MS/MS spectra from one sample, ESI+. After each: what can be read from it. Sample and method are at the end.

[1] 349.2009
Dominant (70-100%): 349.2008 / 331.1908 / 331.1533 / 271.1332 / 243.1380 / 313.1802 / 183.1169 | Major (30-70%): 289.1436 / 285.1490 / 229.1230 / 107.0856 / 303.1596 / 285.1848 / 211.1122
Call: Precursor loses H2O to 331.1908, 2 H2O to 313.1802, C2H6O to 303.1596, CH2O2 + H2O to 285.1848. Fragment formulas: 331.1908 C20H27O4+, 313.1802 C20H25O3+, 289.1436 C17H21O4+, 271.1332 C17H19O3+, 243.1380 C16H19O2+, 183.1169 C14H15+. Likely formula C20H28O5 ([M+H]+, ion C20H29O5+). Observed at 454 s.

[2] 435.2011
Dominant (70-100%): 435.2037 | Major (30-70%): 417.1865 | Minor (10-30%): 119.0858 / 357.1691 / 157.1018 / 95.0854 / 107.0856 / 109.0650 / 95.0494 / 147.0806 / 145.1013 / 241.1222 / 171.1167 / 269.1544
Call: Main product ions: 357.1691 C21H25O5+, 119.0858 C9H11+. Tentative composition C23H31O8+. Observed at 480 s.

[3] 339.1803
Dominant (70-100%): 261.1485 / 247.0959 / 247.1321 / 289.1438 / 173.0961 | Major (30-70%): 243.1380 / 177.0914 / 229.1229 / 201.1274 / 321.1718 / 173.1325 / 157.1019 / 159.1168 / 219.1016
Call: Precursor loses C6H12O6 to 159.1168. Peaks explained: 289.1438 C17H21O4+, 261.1485 C16H21O3+, 247.1321 C15H19O3+, 173.0961 C12H13O+. Likely formula C18H26O6 ([M+H]+, ion C18H27O6+). Observed at 482 s.

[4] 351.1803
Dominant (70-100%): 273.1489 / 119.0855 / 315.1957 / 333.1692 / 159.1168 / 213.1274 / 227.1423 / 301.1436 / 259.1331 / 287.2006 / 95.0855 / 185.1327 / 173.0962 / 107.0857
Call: Precursor loses H2O to 333.1692. Fragment formulas: 333.1692 C19H25O5+, 273.1489 C17H21O3+, 227.1423 C16H19O+, 213.1274 C15H17O+, 159.1168 C12H15+, 119.0855 C9H11+. Likely formula C19H26O6 ([M+H]+, ion C19H27O6+). Observed at 490 s.

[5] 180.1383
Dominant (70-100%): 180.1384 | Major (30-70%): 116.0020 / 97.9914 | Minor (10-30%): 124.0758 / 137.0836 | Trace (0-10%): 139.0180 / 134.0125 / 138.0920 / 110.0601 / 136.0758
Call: Precursor loses C4H8 to 124.0758. Fragment formulas: 138.0920 C8H12NO+, 124.0758 C7H10NO+. Ion formula C11H18NO+; adduct and structure open. Observed at 523 s.

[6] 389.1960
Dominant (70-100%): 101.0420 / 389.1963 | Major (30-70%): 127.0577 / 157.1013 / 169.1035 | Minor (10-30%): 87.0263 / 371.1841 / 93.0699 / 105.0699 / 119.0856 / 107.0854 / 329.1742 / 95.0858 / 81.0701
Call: Precursor loses C2H4O2 to 329.1742. Fragment formulas: 157.1013 C12H13+, 93.0699 C7H9+. Ion formula C22H29O6+; adduct and structure open. Observed at 525 s.

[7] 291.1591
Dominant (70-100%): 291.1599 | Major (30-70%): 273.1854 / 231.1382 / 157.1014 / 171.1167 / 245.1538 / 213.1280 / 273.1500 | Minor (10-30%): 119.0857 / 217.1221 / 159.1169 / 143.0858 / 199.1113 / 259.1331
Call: Precursor loses CH4O to 259.1331, CH2O2 to 245.1538, C2H4O2 to 231.1382, C5H8O4 to 159.1169. Fragment formulas: 231.1382 C15H19O2+, 171.1167 C13H15+, 157.1014 C12H13+. Ion formula C17H23O4+; adduct and structure open. Observed at 527 s.

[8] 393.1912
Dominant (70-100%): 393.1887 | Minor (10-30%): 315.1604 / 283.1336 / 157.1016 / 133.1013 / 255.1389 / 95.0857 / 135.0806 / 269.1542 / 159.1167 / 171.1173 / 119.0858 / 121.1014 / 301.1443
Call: Fragment formulas: 283.1336 C18H19O3+, 255.1389 C17H19O2+, 157.1016 C12H13+, 133.1013 C10H13+. Tentative composition C21H29O7+. Observed at 538 s.

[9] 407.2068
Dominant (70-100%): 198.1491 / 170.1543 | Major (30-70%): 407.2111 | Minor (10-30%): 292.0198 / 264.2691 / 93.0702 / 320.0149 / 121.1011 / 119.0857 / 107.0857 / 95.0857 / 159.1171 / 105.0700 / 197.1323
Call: Ion formula C22H31O7+; adduct and structure open. This scan alone may not settle the call. Observed at 543 s.

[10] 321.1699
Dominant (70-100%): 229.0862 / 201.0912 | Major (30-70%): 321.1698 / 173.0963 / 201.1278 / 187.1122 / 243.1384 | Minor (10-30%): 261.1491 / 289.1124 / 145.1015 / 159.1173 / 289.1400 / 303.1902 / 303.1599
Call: Precursor loses H2O to 303.1599, C2H4O2 to 261.1491, C6H10O5 to 159.1173. Fragment formulas: 201.1278 C14H17O+, 201.0912 C13H13O2+, 187.1122 C13H15O+, 173.0963 C12H13O+. Ion formula C18H25O5+; adduct and structure open. Observed at 543 s.

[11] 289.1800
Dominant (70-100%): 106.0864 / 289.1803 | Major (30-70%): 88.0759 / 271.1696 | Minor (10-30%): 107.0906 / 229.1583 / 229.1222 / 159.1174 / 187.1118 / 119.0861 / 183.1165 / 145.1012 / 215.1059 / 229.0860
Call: Precursor loses H2O to 271.1696, C2H4O2 to 229.1583. Main product ions: 271.1696 C18H23O2+, 229.1583 C16H21O+, 229.1222 C15H17O2+, 187.1118 C13H15O+, 159.1174 C12H15+, 119.0861 C9H11+. Ion formula C18H25O3+; adduct and structure open. Observed at 544 s.

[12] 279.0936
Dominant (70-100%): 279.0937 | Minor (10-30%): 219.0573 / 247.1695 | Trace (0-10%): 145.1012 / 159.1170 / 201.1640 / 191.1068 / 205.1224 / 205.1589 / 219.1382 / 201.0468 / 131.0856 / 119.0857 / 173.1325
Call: Ion formula C18H16OP+; adduct and structure open. Observed at 550 s.

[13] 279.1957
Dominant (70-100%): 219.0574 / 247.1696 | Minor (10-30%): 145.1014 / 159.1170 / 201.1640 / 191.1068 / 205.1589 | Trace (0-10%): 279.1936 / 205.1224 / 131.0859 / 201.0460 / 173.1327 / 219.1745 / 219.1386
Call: Precursor loses CH4O to 247.1696. Peaks explained: 247.1696 C16H23O2+, 145.1014 C11H13+. Ion formula C17H27O3+; adduct and structure open. Observed at 551 s.

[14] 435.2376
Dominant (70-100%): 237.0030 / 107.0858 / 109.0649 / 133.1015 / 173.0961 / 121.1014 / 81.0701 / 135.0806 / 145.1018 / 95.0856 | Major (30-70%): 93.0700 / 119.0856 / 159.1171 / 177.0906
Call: Fragments: 109.0649 C7H9O+, 107.0858 C8H11+. Tentative composition C24H35O7+. Observed at 567 s.

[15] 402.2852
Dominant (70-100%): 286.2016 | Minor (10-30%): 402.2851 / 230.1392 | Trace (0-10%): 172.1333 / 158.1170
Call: Main product ions: 286.2016 C15H28NO4+, 230.1392 C11H20NO4+, 172.1333 C9H18NO2+. Tentative composition C21H40NO6+. Observed at 575 s.

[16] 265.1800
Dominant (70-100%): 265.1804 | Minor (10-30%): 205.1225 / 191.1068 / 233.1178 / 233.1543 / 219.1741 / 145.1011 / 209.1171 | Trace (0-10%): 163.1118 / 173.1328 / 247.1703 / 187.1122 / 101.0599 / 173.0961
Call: Precursor loses H2O to 247.1703, CH4O to 233.1543, CH2O2 to 219.1741, C4H8 to 209.1171. Peaks explained: 205.1225 C13H17O2+, 191.1068 C12H15O2+. Likely formula C16H24O3 ([M+H]+, ion C16H25O3+). Observed at 586 s.

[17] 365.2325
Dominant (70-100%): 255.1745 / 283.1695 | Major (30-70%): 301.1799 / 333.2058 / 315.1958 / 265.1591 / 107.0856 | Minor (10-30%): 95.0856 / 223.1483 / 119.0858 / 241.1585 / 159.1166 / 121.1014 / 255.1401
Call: Precursor loses CH4O to 333.2058. Assigned ions: 333.2058 C20H29O4+, 301.1799 C19H25O3+, 283.1695 C19H23O2+, 255.1745 C18H23O+. Likely formula C21H32O5 ([M+H]+, ion C21H33O5+). Observed at 590 s.

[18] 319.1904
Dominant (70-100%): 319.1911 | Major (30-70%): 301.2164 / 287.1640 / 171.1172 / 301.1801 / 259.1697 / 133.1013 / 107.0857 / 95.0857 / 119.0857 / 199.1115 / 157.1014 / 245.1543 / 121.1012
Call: Precursor loses H2O to 301.1801, CH4O to 287.1640, C2H4O2 to 259.1697. Assigned ions: 301.1801 C19H25O3+, 287.1640 C18H23O3+, 171.1172 C13H15+. Ion formula C19H27O4+; adduct and structure open. Observed at 598 s.

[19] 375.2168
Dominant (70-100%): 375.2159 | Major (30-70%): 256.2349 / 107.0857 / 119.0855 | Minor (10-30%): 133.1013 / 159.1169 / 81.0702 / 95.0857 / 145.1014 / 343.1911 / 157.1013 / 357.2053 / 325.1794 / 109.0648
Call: Precursor loses H2O to 357.2053, CH4O to 343.1911. Fragment formulas: 159.1169 C12H15+, 133.1013 C10H13+, 119.0855 C9H11+, 107.0857 C8H11+, 95.0857 C7H11+, 81.0702 C6H9+. Ion formula C22H31O5+; adduct and structure open. Observed at 603 s.

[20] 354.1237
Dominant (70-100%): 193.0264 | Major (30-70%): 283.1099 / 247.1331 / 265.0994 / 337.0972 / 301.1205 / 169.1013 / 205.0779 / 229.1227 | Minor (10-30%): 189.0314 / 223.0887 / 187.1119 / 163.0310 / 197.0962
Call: Probably not a sample metabolite as such: calcium adduct ion, CaC16H23N2O3Na+. Observed at 606 s.

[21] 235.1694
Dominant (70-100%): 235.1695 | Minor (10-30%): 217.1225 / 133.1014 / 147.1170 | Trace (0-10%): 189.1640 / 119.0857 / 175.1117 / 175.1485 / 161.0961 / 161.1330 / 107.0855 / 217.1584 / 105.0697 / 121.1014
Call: Precursor loses H2O to 217.1584, CH2O2 to 189.1640, C2H4O2 to 175.1485. Peaks explained: 147.1170 C11H15+, 133.1014 C10H13+. Ion formula C15H23O2+; adduct and structure open. Observed at 613 s.

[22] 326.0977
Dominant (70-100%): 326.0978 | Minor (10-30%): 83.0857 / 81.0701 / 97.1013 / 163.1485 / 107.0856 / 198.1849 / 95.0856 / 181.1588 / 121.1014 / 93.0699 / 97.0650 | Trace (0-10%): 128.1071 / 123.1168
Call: By mass alone: 107.0856 C8H11+, 97.1013 C7H13+, 95.0856 C7H11+, 83.0857 C6H11+, 81.0701 C6H9+. Observed at 613 s.

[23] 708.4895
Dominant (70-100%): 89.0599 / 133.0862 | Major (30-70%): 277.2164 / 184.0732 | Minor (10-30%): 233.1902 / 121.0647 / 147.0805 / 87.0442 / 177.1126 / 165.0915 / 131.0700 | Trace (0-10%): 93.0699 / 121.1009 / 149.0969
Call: Tentative formulas, best first: C36H70NO12+, score 0.74. If C36H70NO12+: assigned ions: 277.2164 C18H29O2+, 233.1902 C16H25O+, 147.0805 C10H11O+, 133.0862 C6H13O3+, 121.0647 C8H9O+, 89.0599 C4H9O2+. Observed at 622 s.

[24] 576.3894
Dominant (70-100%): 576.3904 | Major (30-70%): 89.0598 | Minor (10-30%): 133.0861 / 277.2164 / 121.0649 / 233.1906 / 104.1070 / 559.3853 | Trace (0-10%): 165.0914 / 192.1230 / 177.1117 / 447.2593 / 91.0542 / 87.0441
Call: Ion formula C33H54NO7+; adduct and structure open. This scan alone may not settle the call. Observed at 625 s.

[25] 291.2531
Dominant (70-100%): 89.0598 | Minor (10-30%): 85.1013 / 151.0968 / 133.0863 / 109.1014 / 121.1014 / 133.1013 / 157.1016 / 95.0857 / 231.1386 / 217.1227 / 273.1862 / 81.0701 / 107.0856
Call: Tentative composition C16H35O4+. Observed at 625 s.
Structure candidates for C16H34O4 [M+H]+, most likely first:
2-[2-(2-decoxyethoxy)ethoxy]ethanol, CCCCCCCCCCOCCOCCOCCO: 13%
2-[2-[2-(3-methylnonoxy)ethoxy]ethoxy]ethanol, CCCCCCC(C)CCOCCOCCOCCO: 4%
2-[2-[2-(7-methylnonoxy)ethoxy]ethoxy]ethanol, CCC(C)CCCCCCOCCOCCOCCO: 3%
2-[2-[2-(8-methylnonoxy)ethoxy]ethoxy]ethanol, CC(C)CCCCCCCOCCOCCOCCO: 3%
other: 77%

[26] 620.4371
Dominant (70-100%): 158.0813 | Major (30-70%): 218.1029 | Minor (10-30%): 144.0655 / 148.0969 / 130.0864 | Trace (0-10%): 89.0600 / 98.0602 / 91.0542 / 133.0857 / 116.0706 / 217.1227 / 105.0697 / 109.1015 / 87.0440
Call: Ion formula C32H62NO10+; adduct and structure open. This scan alone may not settle the call. Observed at 626 s.

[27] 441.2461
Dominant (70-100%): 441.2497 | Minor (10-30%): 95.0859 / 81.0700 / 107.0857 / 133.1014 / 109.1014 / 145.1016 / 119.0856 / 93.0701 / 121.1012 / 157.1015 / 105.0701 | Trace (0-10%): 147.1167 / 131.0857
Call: By mass alone: 133.1014 C10H13+, 109.1014 C8H13+, 107.0857 C8H11+, 95.0859 C7H11+, 81.0700 C6H9+. Tentative formulas, best first: C27H37O3S+, score 0.36; C21H38NaO8+, score 0.12. Observed at 627 s.

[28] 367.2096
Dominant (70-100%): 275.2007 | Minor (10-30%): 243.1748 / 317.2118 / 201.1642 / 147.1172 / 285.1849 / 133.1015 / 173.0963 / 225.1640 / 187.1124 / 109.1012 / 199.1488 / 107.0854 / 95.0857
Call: Likely formula C18H32O6 ([M+Na]+, ion C18H32NaO6+). This scan alone may not settle the call. Observed at 628 s.

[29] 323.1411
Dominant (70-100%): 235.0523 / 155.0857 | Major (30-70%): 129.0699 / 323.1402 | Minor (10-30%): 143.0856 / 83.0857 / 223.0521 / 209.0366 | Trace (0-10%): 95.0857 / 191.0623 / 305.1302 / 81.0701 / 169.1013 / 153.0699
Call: By mass alone: 155.0857 C12H11+, 143.0856 C11H11+, 129.0699 C10H9+, 95.0857 C7H11+, 83.0857 C6H11+. Tentative formulas, best first: C18H24ClO3+, score 0.24. Observed at 630 s.

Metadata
Source given for the study: environmental samples
MS platform: Q Exactive
Method: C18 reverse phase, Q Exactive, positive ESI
Extract: solid phase extraction (PPL), methanol
Material: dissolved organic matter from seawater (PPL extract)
Dataset: Lab ETNP 2017 and 2018
Keywords: DOM, marine metabolomes
